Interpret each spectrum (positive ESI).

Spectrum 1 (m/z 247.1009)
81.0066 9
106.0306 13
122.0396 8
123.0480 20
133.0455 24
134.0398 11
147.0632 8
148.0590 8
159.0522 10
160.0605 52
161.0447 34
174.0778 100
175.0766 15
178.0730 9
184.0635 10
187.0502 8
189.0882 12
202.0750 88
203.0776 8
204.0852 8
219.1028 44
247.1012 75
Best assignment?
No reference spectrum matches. No confident formula. Observed at 28 s.

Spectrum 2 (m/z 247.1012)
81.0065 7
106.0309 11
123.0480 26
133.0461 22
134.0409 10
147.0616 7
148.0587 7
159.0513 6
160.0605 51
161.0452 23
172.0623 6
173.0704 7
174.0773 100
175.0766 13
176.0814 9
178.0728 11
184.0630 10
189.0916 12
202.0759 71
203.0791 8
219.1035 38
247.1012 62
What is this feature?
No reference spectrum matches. No confident formula. Observed at 29 s.

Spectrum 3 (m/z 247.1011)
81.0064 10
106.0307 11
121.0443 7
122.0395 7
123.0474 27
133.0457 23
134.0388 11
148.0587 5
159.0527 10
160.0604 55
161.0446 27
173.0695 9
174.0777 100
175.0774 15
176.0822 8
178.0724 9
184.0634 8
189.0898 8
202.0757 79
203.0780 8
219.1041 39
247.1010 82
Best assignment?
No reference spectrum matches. No confident formula. Observed at 31 s.

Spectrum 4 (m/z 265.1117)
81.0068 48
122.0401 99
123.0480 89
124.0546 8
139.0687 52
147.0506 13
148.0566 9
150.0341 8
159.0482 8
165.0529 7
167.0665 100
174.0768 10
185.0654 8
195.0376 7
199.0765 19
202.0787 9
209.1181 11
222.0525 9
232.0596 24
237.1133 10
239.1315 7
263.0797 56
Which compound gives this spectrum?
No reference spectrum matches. No confident formula. Observed at 32 s.

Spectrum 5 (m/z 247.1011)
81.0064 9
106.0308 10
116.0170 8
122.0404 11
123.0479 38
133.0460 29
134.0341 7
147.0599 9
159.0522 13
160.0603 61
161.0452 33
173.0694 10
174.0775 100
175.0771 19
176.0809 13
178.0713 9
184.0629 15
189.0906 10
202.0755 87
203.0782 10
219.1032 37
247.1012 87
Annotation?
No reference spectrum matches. No confident formula. Observed at 33 s.

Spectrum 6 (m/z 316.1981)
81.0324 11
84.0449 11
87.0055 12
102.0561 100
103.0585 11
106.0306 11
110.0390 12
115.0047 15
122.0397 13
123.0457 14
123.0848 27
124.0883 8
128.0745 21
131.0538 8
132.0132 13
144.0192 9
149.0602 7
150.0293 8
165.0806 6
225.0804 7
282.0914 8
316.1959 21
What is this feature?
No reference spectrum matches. No confident formula. By mass alone: 84.0449 C4H6NO+. Observed at 127 s.

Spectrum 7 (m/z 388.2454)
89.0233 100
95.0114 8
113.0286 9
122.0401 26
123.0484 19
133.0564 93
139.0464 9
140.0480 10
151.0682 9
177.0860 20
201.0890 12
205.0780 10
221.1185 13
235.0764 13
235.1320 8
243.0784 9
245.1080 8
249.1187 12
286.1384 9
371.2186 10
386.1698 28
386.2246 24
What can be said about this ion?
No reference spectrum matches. No confident formula. Losses from the precursor: NH3 to 371.2186. By mass alone: 89.0233 C3H5O3+. Observed at 138 s.

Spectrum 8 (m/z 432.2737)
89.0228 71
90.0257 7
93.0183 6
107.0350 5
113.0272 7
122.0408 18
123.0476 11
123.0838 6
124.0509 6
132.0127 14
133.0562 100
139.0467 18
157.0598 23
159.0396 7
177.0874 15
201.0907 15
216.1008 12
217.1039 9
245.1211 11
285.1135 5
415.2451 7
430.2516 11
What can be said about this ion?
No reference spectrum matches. No confident formula. By mass alone: 124.0509 C5H6N3O+, 107.0350 C4H3N4+, 89.0228 C3H5O3+. Observed at 142 s.

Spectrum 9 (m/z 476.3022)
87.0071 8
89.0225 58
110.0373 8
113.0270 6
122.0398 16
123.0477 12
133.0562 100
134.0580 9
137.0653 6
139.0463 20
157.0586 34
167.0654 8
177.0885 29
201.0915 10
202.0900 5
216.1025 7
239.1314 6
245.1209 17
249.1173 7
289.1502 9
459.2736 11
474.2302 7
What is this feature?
Best ion formula, uncertain: C27H42NO6+. This scan alone may not settle the call. Observed at 142 s.

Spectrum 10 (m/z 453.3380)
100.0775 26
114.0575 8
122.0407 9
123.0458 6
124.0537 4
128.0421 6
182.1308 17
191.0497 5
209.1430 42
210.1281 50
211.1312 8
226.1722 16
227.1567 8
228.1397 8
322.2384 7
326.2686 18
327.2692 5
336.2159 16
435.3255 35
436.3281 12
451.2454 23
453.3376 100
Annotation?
Best ion formula, uncertain: C30H45O3+. This scan alone may not settle the call. Some main peaks are unassigned, so the spectrum may be mixed. Observed at 145 s.

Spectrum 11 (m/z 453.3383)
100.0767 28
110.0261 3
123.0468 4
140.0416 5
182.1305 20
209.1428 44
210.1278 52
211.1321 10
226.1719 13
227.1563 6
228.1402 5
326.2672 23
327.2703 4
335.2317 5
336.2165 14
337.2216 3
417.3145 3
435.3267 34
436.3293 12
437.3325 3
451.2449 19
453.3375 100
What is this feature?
Best ion formula, uncertain: C30H45O3+. This scan alone may not settle the call. Observed at 146 s.

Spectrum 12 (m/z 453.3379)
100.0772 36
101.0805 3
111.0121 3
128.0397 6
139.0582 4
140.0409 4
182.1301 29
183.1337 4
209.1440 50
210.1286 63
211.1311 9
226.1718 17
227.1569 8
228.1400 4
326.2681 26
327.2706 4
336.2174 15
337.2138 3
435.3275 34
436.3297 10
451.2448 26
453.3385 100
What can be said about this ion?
Best ion formula, uncertain: C30H45O3+. This scan alone may not settle the call. Some main peaks are unassigned, so the spectrum may be mixed. Observed at 147 s.

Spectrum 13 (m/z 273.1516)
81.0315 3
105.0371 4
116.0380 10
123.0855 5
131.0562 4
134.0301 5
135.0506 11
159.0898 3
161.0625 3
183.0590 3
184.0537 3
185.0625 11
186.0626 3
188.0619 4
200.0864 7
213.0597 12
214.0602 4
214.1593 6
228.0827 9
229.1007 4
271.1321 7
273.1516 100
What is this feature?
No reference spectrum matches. No confident formula. Observed at 150 s.

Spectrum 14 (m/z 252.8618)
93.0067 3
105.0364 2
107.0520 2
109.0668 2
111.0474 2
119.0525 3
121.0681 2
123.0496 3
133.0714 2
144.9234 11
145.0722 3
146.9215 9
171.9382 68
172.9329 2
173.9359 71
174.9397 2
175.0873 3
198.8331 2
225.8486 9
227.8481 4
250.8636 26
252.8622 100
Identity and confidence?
Reads as inorganic or metal-containing ion. Estimated probability 0.80. Observed at 163 s.

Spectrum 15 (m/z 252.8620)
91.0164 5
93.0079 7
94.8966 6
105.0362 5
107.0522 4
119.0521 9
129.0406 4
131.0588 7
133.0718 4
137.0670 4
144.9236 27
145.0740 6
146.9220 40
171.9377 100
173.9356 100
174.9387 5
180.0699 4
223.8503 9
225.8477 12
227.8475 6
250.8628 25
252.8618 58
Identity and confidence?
Reads as inorganic or metal-containing ion. Estimated probability 0.80. Observed at 165 s.

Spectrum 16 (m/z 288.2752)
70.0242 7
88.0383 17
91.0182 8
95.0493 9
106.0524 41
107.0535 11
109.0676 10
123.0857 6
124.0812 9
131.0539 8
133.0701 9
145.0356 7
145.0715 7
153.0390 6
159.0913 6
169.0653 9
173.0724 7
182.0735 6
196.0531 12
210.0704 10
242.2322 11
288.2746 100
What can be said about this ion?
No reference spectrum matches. No confident formula. Losses from the precursor: C2H6O to 242.2322. Observed at 176 s.

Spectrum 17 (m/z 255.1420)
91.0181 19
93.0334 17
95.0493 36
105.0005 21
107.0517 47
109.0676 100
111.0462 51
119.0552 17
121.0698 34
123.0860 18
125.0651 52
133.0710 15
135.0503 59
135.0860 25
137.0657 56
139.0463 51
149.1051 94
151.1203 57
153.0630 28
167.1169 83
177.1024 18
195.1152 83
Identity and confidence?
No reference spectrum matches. No confident formula. By mass alone: 95.0493 C6H7O+, 93.0334 C6H5O+. Observed at 180 s.

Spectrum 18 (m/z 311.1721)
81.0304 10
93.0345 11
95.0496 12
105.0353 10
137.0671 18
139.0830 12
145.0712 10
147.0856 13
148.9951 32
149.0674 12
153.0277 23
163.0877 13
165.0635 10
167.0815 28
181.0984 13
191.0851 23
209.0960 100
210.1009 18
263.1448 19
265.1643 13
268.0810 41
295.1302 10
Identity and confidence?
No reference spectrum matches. No confident formula. By mass alone: 167.0815 C8H11N2O2+, 95.0496 C6H7O+. Observed at 189 s.

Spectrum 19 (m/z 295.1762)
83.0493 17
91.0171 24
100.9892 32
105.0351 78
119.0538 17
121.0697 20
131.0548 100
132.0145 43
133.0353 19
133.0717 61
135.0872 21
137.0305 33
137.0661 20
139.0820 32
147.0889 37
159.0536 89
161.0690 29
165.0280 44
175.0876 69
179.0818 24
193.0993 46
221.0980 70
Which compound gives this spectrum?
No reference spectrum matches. No confident formula. By mass alone: 83.0493 C5H7O+. Observed at 191 s.

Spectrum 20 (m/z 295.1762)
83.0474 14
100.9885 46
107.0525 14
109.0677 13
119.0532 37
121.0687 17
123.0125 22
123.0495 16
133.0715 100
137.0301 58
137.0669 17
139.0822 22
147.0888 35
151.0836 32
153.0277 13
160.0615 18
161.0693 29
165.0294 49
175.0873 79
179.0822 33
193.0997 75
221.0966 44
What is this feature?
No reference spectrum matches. No confident formula. Observed at 192 s.

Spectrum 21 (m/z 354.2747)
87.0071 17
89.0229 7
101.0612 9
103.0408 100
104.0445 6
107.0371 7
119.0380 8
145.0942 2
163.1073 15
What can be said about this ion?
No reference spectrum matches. No confident formula. By mass alone: 163.1073 C6H15N2O3+, 89.0229 C3H5O3+, 87.0071 C3H3O3+. Observed at 198 s.

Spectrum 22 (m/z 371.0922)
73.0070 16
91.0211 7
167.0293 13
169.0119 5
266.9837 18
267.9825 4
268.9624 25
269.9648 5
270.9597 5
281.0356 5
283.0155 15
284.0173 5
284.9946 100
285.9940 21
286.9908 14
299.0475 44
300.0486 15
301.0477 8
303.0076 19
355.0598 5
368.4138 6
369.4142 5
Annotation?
Reads as iron adduct ion (FeC14H23N2O6+). This scan alone may not settle the call. Estimated probability 0.70. Observed at 253 s.

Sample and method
Mass spectrometer: impact HD
Material: culture supernatant (exometabolome)
Run type: medium control
Extract: methanol; C18 solid phase extraction
Title: Pseudo-nitzschia multistriata
Keywords: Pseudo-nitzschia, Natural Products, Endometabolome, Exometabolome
